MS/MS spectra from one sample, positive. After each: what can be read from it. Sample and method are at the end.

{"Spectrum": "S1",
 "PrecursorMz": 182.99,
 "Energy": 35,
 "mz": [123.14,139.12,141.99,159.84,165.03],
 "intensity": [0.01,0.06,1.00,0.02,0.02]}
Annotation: Reads as inorganic or metal-containing ion. A better scan would help confirm this. (p = 0.78). tR 2.3 min.

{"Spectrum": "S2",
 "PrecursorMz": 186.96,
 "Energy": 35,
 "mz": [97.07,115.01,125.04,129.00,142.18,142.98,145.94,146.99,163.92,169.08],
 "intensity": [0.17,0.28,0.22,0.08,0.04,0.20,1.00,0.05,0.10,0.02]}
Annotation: Reads as inorganic or metal-containing ion. A better scan would help confirm this. (p = 0.78). tR 2.2 min.

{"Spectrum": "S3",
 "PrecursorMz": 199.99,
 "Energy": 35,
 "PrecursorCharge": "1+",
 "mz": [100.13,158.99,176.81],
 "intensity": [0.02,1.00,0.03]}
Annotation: Reads as inorganic or metal-containing ion. A better scan would help confirm this. (p = 0.78). tR 2.3 min.

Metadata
Listed for the study as a whole: Physcomitrium patens, blank sample
Mass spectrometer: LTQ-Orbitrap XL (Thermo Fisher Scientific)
This injection: strain: Gransden; treatment: 18O treatment; organism: Physcomitrium patens
Project: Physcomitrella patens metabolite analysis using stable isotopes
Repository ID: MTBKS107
